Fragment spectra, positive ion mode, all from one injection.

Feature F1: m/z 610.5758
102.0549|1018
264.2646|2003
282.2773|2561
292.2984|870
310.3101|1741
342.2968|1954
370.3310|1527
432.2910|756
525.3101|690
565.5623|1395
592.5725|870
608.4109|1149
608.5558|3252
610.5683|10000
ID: Best ion formula, uncertain: C38H76NO4+. Elutes at 13.8 min.

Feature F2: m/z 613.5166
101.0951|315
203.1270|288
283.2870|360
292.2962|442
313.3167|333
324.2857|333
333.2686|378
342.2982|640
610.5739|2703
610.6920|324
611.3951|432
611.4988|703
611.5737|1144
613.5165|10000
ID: Best ion formula, uncertain: C40H69O4+. This scan alone may not settle the call. Elutes at 14.0 min.

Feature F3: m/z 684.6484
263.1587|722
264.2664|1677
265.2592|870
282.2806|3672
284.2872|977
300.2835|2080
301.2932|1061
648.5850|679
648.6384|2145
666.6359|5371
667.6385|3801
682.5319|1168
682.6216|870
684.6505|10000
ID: Composition C42H86NO5+; not identified further. Elutes at 13.7 min.

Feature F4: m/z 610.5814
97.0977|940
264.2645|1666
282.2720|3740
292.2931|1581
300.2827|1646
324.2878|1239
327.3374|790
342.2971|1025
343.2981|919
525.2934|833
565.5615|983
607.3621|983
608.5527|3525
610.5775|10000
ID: Losses from the precursor: CH3NO to 565.5615. Elutes at 13.9 min.

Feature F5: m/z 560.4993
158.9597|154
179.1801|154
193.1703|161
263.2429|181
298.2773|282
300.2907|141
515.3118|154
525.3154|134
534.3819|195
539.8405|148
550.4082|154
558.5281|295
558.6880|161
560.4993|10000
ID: Best ion formula, uncertain: C36H66NO3+. This scan alone may not settle the call. Elutes at 13.8 min.

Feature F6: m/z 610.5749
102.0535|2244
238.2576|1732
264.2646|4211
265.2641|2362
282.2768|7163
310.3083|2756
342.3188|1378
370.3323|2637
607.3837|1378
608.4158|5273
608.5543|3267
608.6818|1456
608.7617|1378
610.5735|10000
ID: Best ion formula, uncertain: C38H76NO4+. Elutes at 13.7 min.

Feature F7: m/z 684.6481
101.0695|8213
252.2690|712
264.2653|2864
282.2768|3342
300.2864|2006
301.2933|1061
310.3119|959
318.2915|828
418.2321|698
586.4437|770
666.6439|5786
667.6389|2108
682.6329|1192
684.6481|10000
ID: Composition C42H86NO5+; not identified further. Elutes at 13.8 min.

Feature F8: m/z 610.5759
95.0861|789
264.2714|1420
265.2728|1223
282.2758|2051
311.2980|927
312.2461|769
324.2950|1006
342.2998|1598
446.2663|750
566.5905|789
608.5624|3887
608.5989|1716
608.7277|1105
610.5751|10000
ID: Best ion formula, uncertain: C38H76NO4+. Elutes at 13.9 min.

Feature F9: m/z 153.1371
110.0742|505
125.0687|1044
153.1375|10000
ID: Best ion formula, uncertain: C9H17N2+. This scan alone may not settle the call. Elutes at 14.0 min.

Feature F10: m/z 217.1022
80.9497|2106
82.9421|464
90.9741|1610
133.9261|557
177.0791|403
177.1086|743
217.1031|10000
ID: Reads as inorganic or metal-containing ion. Elutes at 14.1 min.

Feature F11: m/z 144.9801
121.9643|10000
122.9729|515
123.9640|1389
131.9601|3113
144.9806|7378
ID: Reads as inorganic or metal-containing ion. Elutes at 14.1 min.

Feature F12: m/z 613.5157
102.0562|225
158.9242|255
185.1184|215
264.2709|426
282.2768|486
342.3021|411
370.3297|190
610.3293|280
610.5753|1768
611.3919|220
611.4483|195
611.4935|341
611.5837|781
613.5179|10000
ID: Best ion formula, uncertain: C40H69O4+. This scan alone may not settle the call. Elutes at 14.0 min.

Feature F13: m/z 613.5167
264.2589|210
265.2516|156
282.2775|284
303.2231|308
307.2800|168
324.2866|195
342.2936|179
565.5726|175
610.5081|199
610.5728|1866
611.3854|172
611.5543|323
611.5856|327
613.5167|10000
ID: Best ion formula, uncertain: C40H69O4+. This scan alone may not settle the call. Elutes at 14.0 min.

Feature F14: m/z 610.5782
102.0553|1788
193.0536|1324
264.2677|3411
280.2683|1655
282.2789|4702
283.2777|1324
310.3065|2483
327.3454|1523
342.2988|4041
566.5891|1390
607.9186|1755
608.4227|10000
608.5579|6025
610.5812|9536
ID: Losses from the precursor: CO2 to 566.5891. By mass alone: 102.0553 C4H8NO2+. Elutes at 13.7 min.

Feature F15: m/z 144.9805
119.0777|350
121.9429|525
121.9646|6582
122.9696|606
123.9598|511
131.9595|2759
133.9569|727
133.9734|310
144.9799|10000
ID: Reads as inorganic or metal-containing ion. Elutes at 14.1 min.

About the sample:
Organism or sample type: Mus musculus
Acquired on: maXis
Preparation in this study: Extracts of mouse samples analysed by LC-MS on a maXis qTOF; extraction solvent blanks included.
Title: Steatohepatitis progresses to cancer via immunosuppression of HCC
